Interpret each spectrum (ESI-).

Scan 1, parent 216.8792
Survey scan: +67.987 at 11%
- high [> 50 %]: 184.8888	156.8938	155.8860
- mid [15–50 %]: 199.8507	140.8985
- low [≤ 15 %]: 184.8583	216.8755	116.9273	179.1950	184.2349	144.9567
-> Reads as inorganic or metal-containing ion. Elutes at 21.3 min. Collision energy 21.5.

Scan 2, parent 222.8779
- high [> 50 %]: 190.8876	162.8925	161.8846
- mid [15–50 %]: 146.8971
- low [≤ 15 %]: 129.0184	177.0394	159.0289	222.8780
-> Reads as inorganic or metal-containing ion. Elutes at 21.2 min. Collision energy 21.5.

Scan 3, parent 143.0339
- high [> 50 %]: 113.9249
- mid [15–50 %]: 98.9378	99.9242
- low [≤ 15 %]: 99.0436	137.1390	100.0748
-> Reads as inorganic or metal-containing ion. The spectrum may be mixed. Elutes at 21.2 min. Collision energy 21.5.

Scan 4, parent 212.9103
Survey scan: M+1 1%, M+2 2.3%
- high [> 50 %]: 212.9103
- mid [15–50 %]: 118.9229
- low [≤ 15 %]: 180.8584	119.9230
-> Reads as inorganic or metal-containing ion. Elutes at 21.2 min. Collision energy 21.5.

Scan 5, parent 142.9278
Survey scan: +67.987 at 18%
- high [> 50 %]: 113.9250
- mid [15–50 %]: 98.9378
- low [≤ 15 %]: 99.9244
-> Reads as inorganic or metal-containing ion. Elutes at 21.2 min. Collision energy 21.5.

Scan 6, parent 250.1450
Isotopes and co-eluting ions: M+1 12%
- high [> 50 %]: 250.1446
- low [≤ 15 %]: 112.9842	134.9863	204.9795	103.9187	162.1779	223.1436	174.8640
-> Reads as inorganic or metal-containing ion. Elutes at 21.2 min. Collision energy 21.5.

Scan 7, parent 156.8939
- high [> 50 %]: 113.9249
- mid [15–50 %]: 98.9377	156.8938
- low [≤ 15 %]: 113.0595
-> Reads as inorganic or metal-containing ion. The spectrum may be mixed. Elutes at 21.2 min. Collision energy 21.5.

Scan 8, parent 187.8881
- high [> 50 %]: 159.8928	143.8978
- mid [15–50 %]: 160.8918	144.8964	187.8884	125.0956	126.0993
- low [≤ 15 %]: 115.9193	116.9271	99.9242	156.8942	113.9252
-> Reads as inorganic or metal-containing ion. Elutes at 21.2 min. Collision energy 21.5.

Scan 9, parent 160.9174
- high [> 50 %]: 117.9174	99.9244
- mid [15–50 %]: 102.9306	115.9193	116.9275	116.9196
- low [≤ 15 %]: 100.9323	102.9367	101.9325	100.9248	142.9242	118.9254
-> Reads as inorganic or metal-containing ion. The spectrum may be mixed. Elutes at 21.2 min. Collision energy 21.5.

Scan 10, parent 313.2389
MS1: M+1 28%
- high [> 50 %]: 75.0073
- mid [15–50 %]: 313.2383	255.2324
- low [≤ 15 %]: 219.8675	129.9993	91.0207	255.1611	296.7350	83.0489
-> C18H33O4-; most likely C18H34O4 as [M-H]-. No structure assigned. Much of the strong signal is not assigned to this ion. Elutes at 21.2 min. Collision energy 21.5.

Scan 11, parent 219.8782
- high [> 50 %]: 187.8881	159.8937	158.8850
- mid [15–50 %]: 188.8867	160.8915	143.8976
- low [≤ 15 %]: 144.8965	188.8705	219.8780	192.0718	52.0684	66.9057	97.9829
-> Reads as inorganic or metal-containing ion. Elutes at 21.3 min. Collision energy 21.5.

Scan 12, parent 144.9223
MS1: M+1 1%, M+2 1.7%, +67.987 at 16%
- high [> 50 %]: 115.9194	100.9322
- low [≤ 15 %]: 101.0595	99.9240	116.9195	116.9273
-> Reads as inorganic or metal-containing ion. Elutes at 21.3 min. Collision energy 21.5.

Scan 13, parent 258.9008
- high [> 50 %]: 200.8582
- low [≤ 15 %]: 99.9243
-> Reads as inorganic or metal-containing ion. This scan alone may not settle the call. Elutes at 21.3 min. Collision energy 21.5.

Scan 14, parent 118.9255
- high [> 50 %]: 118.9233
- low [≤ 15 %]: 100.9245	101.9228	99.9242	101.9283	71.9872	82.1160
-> Reads as inorganic or metal-containing ion. The spectrum may be mixed. Elutes at 21.2 min. Collision energy 21.5.

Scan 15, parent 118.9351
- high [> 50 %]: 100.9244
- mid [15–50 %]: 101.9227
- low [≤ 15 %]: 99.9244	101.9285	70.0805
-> Reads as inorganic or metal-containing ion. This scan alone may not settle the call. The spectrum may be mixed. Elutes at 21.3 min. Collision energy 21.5.

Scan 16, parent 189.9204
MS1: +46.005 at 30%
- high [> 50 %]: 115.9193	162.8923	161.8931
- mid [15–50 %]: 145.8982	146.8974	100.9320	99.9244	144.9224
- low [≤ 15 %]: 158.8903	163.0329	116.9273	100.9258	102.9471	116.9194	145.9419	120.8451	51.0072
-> Reads as inorganic or metal-containing ion. Elutes at 21.3 min. Collision energy 21.5.

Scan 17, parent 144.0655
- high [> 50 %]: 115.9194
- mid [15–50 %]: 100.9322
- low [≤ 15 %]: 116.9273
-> Reads as inorganic or metal-containing ion. Elutes at 21.2 min. Collision energy 21.5.

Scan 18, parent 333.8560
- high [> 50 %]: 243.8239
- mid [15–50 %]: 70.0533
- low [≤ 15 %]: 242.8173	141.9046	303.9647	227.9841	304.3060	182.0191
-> Reads as inorganic or metal-containing ion. Elutes at 21.2 min. Collision energy 21.5.

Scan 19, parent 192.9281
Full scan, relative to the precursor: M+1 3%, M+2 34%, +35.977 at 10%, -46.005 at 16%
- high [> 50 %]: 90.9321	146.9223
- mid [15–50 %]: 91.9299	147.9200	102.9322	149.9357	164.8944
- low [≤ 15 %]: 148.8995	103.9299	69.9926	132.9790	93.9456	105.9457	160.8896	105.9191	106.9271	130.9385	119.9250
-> Reads as inorganic or metal-containing ion. Elutes at 21.3 min. Collision energy 21.5.

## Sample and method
Sample origin: Solanum lycopersicum
Mass spectrometer: Thermo Q Exactive Plus Orbitrap
Study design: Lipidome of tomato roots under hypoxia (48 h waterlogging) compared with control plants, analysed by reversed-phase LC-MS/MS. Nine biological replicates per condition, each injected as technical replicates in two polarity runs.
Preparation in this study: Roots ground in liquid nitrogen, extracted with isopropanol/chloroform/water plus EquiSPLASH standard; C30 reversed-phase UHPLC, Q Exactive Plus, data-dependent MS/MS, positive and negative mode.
This injection: material: roots; method: C30 reversed phase, negative mode; treatment: control (no waterlogging); extract: isopropanol/chloroform/methanol lipid extraction; strain: Moneymaker
Project: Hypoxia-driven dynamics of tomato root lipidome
